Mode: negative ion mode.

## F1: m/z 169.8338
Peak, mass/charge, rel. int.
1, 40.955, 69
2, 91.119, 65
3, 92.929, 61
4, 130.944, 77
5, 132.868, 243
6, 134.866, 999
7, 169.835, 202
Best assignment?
Likely inorganic or metal-containing ion. This scan alone may not settle the call. Retention time: 19.4 min. Energy setting: 77.

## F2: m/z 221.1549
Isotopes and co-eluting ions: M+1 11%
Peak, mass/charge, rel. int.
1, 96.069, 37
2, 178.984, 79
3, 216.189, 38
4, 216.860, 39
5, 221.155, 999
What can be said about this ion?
Ion formula C14H21O2-; adduct and structure open. May be an in-source fragment. Retention time: 19.4 min. Energy setting: 77.

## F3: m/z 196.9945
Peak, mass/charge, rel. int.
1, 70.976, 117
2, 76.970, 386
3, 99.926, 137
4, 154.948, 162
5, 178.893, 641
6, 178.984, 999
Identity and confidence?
Likely inorganic or metal-containing ion. The spectrum may be mixed. Retention time: 19.4 min. Energy setting: 77.

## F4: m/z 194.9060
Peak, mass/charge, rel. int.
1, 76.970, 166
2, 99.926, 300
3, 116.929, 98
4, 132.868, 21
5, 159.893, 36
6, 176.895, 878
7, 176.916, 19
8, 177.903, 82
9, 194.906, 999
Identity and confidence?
Likely inorganic or metal-containing ion. Retention time: 19.4 min. Energy setting: 77.

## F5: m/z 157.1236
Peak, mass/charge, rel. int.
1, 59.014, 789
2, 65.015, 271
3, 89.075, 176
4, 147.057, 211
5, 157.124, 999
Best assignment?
Ion C9H17O2-, likely [M-H]- of C9H18O2; structure open. The spectrum may be mixed. Retention time: 19.4 min. Energy setting: 77.
Peak formulas, by exact mass: 157.124 C9H17O2- (precursor) | 59.014 C2H3O2- (C7H14 lost)
Ranked candidates for C9H18O2 [M-H]-: Heptyl acetate, CCCCCCCOC(C)=O 28% | something else 72%

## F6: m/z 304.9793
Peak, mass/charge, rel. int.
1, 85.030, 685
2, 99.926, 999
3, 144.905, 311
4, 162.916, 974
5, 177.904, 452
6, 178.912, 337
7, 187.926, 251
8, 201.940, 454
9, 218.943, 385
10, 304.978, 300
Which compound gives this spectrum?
Likely inorganic or metal-containing ion. Retention time: 19.4 min. Energy setting: 77.

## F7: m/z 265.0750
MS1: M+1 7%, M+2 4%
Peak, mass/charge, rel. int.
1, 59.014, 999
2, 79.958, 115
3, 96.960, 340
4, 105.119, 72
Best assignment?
Ion formula C10H17O6S-; adduct and structure open. This scan alone may not settle the call. Retention time: 19.4 min. Energy setting: 77.
Peak formulas, by exact mass: 96.960 HO4S- | 59.014 C2H3O2-

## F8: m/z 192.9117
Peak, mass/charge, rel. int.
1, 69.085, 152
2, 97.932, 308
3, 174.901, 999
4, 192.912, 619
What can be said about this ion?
Likely inorganic or metal-containing ion. This scan alone may not settle the call. Retention time: 19.4 min. Energy setting: 77.

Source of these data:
Species: Escherichia coli
Acquired on: Thermo Orbitrap Exploris 240
Sample: dose: 4x MIC; strain: clinical isolate; time: 0 h; material: bacterial cell pellet
Title: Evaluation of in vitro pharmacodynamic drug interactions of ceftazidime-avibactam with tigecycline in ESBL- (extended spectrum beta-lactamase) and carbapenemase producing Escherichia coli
